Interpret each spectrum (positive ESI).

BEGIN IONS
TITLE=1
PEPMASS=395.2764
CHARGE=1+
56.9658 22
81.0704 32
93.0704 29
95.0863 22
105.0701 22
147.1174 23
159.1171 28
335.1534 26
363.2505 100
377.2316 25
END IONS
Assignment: Neutral losses: CH4O to 363.2505. Low-mass fragments fit 159.1171 C12H15+, 147.1174 C11H15+, 105.0701 C8H9+, 95.0863 C7H11+, 93.0704 C7H9+, 81.0704 C6H9+. The spectrum may be mixed. Retention 7.2 min. Energy setting: 40.

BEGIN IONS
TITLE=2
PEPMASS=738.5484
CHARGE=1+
82.0571 3
82.0633 2 C3H9NNa+
300.9514 1
484.3242 4 C24H47NNaO7+
494.3055 1
597.4866 1
738.5483 100 C40H77NNaO9+ precursor
END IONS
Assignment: Likely the lipid HexCer 34:1;O3 (C40H77NO9, [M+Na]+). This scan alone may not settle the call. Retention 7.2 min. Energy setting: 40.

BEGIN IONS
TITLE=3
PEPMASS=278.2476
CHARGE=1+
57.0707 41 C4H9+
67.0549 74 C5H7+
81.0704 85 C6H9+
95.0859 86 C7H11+
158.9277 40
219.0571 41
232.9281 58
236.1726 100
261.2213 46 C18H29O+ loss of NH3
278.2486 48 C18H32NO+ precursor
END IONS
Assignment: Ion formula probably C18H32NO+. The spectrum may be mixed. Retention 7.2 min. Energy setting: 40.

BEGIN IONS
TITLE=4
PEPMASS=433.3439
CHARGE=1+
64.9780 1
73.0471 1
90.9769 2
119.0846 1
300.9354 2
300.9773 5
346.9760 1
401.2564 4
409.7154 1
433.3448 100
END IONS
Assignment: Ion formula probably C29H46NaO+. Another ion of the same compound would help confirm this. Retention 7.2 min. Energy setting: 40.

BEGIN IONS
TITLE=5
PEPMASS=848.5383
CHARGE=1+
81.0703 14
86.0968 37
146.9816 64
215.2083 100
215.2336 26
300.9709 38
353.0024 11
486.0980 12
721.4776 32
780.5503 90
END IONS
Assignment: Low-mass fragments fit 86.0968 C5H12N+, 81.0703 C6H9+. Often a marker: 86.0968 (leucine or isoleucine immonium); isomers are possible. Retention 7.2 min. Energy setting: 40.

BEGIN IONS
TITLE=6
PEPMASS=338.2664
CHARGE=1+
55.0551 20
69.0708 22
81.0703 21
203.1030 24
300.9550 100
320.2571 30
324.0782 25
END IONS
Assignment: Low-mass fragments fit 81.0703 C6H9+, 69.0708 C5H9+, 55.0551 C4H7+. The spectrum may be mixed. Retention 7.2 min. Energy setting: 40.

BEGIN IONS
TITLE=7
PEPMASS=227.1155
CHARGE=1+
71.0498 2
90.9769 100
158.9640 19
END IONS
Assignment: Ion formula C12H16N2NaO+; adduct and structure open. Another ion of the same compound would help confirm this. Some main peaks are unassigned, so the spectrum may be mixed. The spectrum may be mixed. Retention 7.2 min. Energy setting: 40.

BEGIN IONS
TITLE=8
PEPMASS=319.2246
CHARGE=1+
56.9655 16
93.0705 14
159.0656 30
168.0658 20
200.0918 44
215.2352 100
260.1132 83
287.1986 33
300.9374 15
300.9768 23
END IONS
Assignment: Neutral losses: CH4O to 287.1986. Low-mass fragments fit 93.0705 C7H9+. The spectrum may be mixed. Retention 7.2 min. Energy setting: 40.

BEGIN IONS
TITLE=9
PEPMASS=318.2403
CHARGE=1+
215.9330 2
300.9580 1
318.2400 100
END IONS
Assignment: Ion formula probably C18H33NNaO2+. Another ion of the same compound would help confirm this. Retention 7.2 min. Energy setting: 40.

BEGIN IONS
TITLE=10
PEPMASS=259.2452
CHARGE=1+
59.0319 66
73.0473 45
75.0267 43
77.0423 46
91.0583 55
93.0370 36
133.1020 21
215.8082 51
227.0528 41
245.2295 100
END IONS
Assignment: Unknown. The spectrum may be mixed. Retention 7.2 min. Energy setting: 40.

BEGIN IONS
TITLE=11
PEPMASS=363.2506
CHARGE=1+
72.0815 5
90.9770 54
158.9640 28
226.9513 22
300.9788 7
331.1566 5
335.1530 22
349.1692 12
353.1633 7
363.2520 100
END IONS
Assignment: Ion formula C20H36NaO4+; adduct and structure open. Another ion of the same compound would help confirm this. Some main peaks are unassigned, so the spectrum may be mixed. The spectrum may be mixed. Retention 7.2 min. Energy setting: 40.

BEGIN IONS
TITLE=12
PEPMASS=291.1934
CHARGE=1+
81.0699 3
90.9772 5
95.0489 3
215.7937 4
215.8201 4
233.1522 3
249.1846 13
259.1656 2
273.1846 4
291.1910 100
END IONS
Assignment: Neutral losses: H2O to 273.1846, C2H2O to 249.1846. Low-mass fragments fit 81.0699 C6H9+. Retention 7.2 min. Energy setting: 40.

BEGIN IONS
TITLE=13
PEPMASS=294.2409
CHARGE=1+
67.0550 5 C5H7+
81.0705 7 C6H9+
90.9771 13
93.0703 5 C7H9+
95.0859 5 C7H11+
121.1012 4 C9H13+
158.9641 8
216.2235 5
277.2160 14 C16H30NaO2+ loss of NH3
294.2399 100 C16H33NNaO2+ precursor
END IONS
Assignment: [M+Na]+ of C16H33NO2; probably 2-(Dodecyldimethylammonio)acetate, CCCCCCCCCCCC[N+](C)(C)CC(=O)[O-] or a near isomer. Another ion of the same compound would help confirm this. Retention 7.2 min. Energy setting: 40.

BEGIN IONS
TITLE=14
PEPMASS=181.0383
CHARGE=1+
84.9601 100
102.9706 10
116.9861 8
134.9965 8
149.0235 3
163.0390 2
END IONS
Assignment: Likely inorganic or metal-containing ion. Retention 7.2 min. Energy setting: 40.

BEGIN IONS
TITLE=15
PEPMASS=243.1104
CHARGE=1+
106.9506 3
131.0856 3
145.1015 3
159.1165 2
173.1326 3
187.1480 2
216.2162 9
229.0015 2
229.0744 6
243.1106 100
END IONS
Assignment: Low-mass fragments fit 145.1015 C11H13+, 131.0856 C10H11+. Retention 7.2 min. Energy setting: 40.

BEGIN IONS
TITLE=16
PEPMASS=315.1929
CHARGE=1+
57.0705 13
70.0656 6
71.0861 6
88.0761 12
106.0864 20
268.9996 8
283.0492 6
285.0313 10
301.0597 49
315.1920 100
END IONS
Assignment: Low-mass fragments fit 106.0864 C4H12NO2+, 88.0761 C4H10NO+, 71.0861 C5H11+, 70.0656 C4H8N+, 57.0705 C4H9+. The spectrum may be mixed. Retention 7.2 min. Energy setting: 40.

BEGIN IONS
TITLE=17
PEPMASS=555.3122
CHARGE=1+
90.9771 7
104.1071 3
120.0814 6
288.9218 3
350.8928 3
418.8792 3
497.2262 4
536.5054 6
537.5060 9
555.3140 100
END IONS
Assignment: Low-mass fragments fit 120.0814 C8H10N+, 104.1071 C5H14NO+. Often a marker: 120.0814 (phenylalanine immonium), 104.1071 (choline); isomers are possible. Retention 7.2 min. Energy setting: 40.

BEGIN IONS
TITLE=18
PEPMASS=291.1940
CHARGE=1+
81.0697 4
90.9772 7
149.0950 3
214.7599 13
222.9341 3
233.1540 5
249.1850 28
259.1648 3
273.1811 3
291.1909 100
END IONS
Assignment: Neutral losses: C2H2O to 249.1850. Low-mass fragments fit 81.0697 C6H9+. Retention 7.2 min. Energy setting: 40.

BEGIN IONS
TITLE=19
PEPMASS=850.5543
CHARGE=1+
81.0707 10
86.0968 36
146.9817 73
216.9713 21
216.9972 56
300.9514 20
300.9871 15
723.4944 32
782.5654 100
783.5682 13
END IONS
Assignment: Low-mass fragments fit 86.0968 C5H12N+, 81.0707 C6H9+. Often a marker: 86.0968 (leucine or isoleucine immonium); isomers are possible. Retention 7.2 min. Energy setting: 40.

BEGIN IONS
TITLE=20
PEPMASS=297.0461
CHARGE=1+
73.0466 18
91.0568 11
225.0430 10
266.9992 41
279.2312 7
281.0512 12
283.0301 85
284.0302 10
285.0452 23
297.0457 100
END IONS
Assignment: Formula candidates: C13H14ClN2O2S+ (score 0.63, explains 61%); C12H14N2O3PS+ (score 0.08, explains 61%). The first would be C13H13ClN2O2S as [M+H]+. Under C13H14ClN2O2S+: assigned ions: 283.0301 C12H12ClN2O2S+, 266.9992 C11H8ClN2O2S+, 225.0430 C10H10ClN2O2+. The spectrum may be mixed. Retention 7.2 min. Energy setting: 40.

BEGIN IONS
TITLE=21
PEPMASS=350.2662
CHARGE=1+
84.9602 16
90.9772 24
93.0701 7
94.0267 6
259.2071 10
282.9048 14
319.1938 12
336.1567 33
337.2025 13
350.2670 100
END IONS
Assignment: Ion formula probably C19H37NNaO3+. Another ion of the same compound would help confirm this. The spectrum may be mixed. Retention 7.2 min. Energy setting: 40.

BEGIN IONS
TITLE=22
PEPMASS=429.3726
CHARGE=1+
57.0704 6 C4H9+
67.0547 6 C5H7+
69.0706 9 C5H9+
73.0473 5
81.0704 16 C6H9+
95.0860 17 C7H11+
119.0852 6 C9H11+
359.0295 7
411.3676 7
429.3728 100 C29H49O2+ precursor
END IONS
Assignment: C29H49O2+; most likely C29H48O2 as [M+H]+. No structure assigned. Retention 7.2 min. Energy setting: 40.
Candidates for C29H48O2 [M+H]+, with the chance of each: CCC(CCC(C)C1CCC2C3C(=O)C=C4CC(O)CCC4(C)C3CCC12C)C(C)C: 0.28; CCC(CCC(C)C1CCC2C3C(C=O)=C4CC(O)CCC4(C)C3CCC12C)C(C)C: 0.06; 1alpha-Hydroxyvitamin D5, C=C1C(=CC=C2CCCC3(C)C2CCC3C(C)CCC(CC)C(C)C)CC(O)CC1O: 0.03; Stigmastane-3,6-dione, CCC(CCC(C)C1CCC2C3CC(=O)C4CC(=O)CCC4(C)C3CCC12C)C(C)C: 0.03; other: 0.60

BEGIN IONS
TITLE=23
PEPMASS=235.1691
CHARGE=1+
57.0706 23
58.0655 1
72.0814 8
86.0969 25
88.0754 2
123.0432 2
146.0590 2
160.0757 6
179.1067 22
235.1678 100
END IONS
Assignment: Neutral losses: C4H8 to 179.1067. Low-mass fragments fit 86.0969 C5H12N+, 72.0814 C4H10N+, 58.0655 C3H8N+, 57.0706 C4H9+. Often a marker: 86.0969 (leucine or isoleucine immonium); isomers are possible. The spectrum may be mixed. Retention 7.2 min. Energy setting: 40.

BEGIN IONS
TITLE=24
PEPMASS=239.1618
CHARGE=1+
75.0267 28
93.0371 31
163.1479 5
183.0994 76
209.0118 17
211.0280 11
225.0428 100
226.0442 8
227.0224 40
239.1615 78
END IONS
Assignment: Likely siloxane background ion. This scan alone may not settle the call. Retention 7.2 min. Energy setting: 40.

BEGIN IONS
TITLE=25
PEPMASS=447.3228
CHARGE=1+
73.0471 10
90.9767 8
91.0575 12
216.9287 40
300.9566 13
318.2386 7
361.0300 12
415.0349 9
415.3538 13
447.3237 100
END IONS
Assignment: Ion formula probably C29H44NaO2+. Another ion of the same compound would help confirm this. Retention 7.2 min. Energy setting: 40.

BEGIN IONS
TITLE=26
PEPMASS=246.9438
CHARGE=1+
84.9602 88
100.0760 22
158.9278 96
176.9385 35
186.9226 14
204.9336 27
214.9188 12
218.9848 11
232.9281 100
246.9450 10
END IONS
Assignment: Likely inorganic or metal-containing ion. The spectrum may be mixed. Retention 7.2 min. Energy setting: 40.

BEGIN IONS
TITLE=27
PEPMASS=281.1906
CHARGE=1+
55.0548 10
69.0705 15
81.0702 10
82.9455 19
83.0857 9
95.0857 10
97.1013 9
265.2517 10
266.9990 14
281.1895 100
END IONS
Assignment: Low-mass fragments fit 97.1013 C7H13+, 95.0857 C7H11+, 83.0857 C6H11+, 81.0702 C6H9+, 69.0705 C5H9+, 55.0548 C4H7+. Retention 7.2 min. Energy setting: 40.

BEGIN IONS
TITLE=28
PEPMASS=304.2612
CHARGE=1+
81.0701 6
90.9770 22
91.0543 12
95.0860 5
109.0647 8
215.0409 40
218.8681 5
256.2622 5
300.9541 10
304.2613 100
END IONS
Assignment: Ion formula C18H35NNaO+; adduct and structure open. Another ion of the same compound would help confirm this. Retention 7.2 min. Energy setting: 40.

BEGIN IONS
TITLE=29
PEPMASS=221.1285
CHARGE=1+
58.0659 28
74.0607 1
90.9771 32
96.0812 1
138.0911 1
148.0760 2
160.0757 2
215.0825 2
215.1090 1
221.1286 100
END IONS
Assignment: Ion formula C12H17N2O2+; adduct and structure open. The spectrum may be mixed. Retention 7.2 min. Energy setting: 40.

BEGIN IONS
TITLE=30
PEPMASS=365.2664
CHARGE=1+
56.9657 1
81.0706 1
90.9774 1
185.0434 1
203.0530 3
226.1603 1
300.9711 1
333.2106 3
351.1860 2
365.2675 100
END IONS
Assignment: Low-mass fragments fit 81.0706 C6H9+. Retention 7.2 min. Energy setting: 40.

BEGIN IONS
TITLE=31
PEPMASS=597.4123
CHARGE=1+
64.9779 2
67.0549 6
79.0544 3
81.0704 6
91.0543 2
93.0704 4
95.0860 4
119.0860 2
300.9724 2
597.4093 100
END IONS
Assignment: Formula candidates: C37H57O6+ (score 0.14, explains 79%); C32H57N2O8+ (score 0.11, explains 75%); C35H58NaO6+ (score 0.09, explains 75%). Low-mass fragments fit 119.0860 C9H11+, 95.0860 C7H11+, 93.0704 C7H9+, 91.0543 C7H7+, 81.0704 C6H9+, 79.0544 C6H7+, 67.0549 C5H7+. Often a marker: 91.0543 (benzyl or tropylium); isomers are possible. Retention 7.2 min. Energy setting: 40.

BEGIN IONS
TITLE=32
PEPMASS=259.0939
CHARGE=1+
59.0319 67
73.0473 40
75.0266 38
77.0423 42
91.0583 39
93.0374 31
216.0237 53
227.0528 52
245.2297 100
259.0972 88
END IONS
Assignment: No annotation. The spectrum may be mixed. Retention 7.2 min. Energy setting: 40.

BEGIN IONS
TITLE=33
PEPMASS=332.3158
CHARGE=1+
57.0707 21 C4H9+
71.0861 12 C5H11+
85.1017 8 C6H13+
88.0762 21 C4H10NO+
90.9773 6
122.0815 11 C4H12NO3+
135.0031 14
223.0642 8
225.0435 12
332.3172 100 C19H42NO3+ precursor
END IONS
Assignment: Ion formula probably C19H42NO3+. The spectrum may be mixed. Retention 7.2 min. Energy setting: 40.

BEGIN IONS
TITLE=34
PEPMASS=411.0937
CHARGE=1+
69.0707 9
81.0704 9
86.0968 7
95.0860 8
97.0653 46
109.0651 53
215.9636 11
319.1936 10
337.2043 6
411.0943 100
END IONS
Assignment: Formula candidates: C19H15N4O7+ (score 0.15, explains 73%). Low-mass fragments fit 109.0651 C7H9O+, 97.0653 C6H9O+, 95.0860 C7H11+, 86.0968 C5H12N+, 81.0704 C6H9+, 69.0707 C5H9+. The spectrum may be mixed. Retention 7.2 min. Energy setting: 40.

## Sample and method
Source: Triticum aestivum
Mass spectrometer: Thermo Q Exactive HF-X Orbitrap
Run details: extract: 80% methanol; material: grain; strain: Zhengmai 7698; method: positive polarity, C18; cultivar: ZM7698; sample source: wheat grains
Study: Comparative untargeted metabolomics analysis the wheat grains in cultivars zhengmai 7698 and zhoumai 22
